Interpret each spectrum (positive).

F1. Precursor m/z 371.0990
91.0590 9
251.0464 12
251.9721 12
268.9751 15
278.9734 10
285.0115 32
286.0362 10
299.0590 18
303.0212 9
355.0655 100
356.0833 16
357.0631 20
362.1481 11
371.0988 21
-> Likely siloxane background ion. A better scan would help confirm this. Confidence 0.93. RT 553 s.

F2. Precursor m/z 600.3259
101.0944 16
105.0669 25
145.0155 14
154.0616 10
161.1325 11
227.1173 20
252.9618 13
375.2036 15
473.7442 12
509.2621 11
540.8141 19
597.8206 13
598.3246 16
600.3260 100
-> Losses from the precursor: C3H9NO2 to 509.2621. Small ions: 161.1325 C12H17+. RT 531 s.

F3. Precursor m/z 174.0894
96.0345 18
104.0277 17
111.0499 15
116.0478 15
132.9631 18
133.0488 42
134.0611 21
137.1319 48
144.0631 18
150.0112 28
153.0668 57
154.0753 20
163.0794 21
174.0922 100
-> No confident match or formula. RT 182 s.

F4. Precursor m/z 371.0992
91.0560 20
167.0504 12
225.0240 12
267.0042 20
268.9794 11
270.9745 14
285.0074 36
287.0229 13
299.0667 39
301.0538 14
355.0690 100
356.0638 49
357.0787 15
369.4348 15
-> Likely siloxane background ion. Confidence 0.95. RT 787 s.

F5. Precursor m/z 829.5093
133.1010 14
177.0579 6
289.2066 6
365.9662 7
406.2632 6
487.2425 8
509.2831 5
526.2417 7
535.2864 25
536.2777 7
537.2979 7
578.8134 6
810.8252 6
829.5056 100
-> Small ions: 133.1010 C10H13+. RT 533 s.

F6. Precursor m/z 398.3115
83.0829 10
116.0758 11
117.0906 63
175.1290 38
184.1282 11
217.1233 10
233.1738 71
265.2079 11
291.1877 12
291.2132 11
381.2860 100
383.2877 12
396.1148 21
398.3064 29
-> Ion formula probably C19H44NO7+. This ion alone may not settle the call. RT 270 s.

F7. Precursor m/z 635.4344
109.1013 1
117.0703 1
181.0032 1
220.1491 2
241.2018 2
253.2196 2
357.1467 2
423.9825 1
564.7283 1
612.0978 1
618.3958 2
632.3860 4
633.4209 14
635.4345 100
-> Small ions: 117.0703 C9H9+, 109.1013 C8H13+. RT 410 s.

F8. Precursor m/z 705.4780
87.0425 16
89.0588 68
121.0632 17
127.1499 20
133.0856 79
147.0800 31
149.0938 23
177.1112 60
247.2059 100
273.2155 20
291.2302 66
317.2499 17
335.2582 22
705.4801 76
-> Ion formula probably C37H69O12+. Confidence 0.67. RT 488 s.
Peaks:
705.4801 = C37H69O12+ precursor
335.2582 = C21H35O3+
291.2302 = C19H31O2+
247.2059 = C17H27O+
177.1112 = C8H17O4+
147.0800 = C10H11O+
133.0856 = C6H13O3+
121.0632 = C8H9O+
89.0588 = C4H9O2+
87.0425 = C4H7O2+
Candidates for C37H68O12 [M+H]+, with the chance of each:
CCCCCCCCCc1ccc(OCCOCCOCCOCCOCCOCCOCCOCCOCCOCCOCCO)cc1 0.33
CCCCCCC(C)(C)c1ccc(OCCOCCOCCOCCOCCOCCOCCOCCOCCOCCOCCO)cc1 0.10
not listed 0.57

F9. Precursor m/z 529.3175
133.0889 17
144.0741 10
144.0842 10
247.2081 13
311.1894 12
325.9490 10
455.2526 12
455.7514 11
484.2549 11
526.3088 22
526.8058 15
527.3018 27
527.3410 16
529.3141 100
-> Not annotated. RT 483 s.

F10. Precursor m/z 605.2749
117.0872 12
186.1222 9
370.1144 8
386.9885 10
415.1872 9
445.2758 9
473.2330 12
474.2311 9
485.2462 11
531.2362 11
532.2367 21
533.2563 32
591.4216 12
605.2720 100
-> Ion formula probably C36H37N4O5+. This ion alone may not settle the call. Confidence 0.77. RT 609 s.
Peaks:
605.2720 = C36H37N4O5+ precursor
533.2563 = C33H33N4O3+ (C3H4O2 lost)
531.2362 = C33H31N4O3+ (C3H6O2 lost)
473.2330 = C31H29N4O+
370.1144 = C22H16N3O3+
186.1222 = C8H16N3O2+

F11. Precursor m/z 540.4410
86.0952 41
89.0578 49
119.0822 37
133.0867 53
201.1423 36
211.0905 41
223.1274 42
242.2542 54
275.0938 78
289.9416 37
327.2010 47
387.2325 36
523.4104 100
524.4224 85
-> Losses from the precursor: NH3 to 523.4104. Small ions: 86.0952 C5H12N+. Commonly read as 86.0952 (leucine or isoleucine immonium), though other structures fit. RT 574 s.

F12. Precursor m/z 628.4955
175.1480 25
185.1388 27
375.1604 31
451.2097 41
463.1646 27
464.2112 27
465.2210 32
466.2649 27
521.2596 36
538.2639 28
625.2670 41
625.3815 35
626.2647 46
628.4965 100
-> Ion formula probably C32H70NO10+. A better scan would help confirm this. Some main peaks are unassigned, so the spectrum may be mixed. RT 571 s.

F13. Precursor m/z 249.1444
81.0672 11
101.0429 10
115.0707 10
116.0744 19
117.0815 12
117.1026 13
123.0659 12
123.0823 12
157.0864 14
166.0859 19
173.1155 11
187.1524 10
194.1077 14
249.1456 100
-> Losses from the precursor: C5H8O4 to 117.1026. Small ions: 117.1026 C5H13N2O+. RT 215 s.

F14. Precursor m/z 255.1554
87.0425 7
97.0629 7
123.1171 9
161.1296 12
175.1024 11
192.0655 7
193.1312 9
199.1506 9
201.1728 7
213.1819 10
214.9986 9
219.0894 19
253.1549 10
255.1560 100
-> Small ions: 87.0425 C4H7O2+. RT 175 s.

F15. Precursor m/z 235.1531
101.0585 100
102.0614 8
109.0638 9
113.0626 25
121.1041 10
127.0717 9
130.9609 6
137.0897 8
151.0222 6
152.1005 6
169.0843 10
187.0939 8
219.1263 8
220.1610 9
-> Tentative formulas, best first: C11H23O5+ (32% of fragment height). RT 160 s.

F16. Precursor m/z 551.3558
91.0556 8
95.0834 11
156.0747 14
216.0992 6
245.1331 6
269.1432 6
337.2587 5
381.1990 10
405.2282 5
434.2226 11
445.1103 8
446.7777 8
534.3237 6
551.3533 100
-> Ion formula probably C29H52NaO8+. This ion alone may not settle the call. RT 499 s.

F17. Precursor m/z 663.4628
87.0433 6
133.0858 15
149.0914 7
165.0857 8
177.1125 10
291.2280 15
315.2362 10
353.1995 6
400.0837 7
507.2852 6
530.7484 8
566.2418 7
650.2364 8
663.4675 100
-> Small ions: 87.0433 C4H7O2+. RT 496 s.

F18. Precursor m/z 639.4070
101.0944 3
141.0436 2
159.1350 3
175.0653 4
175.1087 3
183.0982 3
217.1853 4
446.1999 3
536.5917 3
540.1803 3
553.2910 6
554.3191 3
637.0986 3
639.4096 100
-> Ion formula probably C33H60NaO10+. A better scan would help confirm this. RT 497 s.

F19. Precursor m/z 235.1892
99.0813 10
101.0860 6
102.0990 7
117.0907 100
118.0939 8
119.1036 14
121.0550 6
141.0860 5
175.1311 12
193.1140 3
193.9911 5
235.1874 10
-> Tentative formulas, best first: C12H27O4+ (45% of fragment height). RT 223 s.

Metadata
Sample origin: Citrus sinensis
Mass spectrometer: maXis 4G
Study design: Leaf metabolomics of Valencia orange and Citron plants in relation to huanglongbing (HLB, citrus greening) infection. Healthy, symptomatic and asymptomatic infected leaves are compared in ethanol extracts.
Extract: ethanol
Material: leaf
Strain: Valencia orange
Dataset: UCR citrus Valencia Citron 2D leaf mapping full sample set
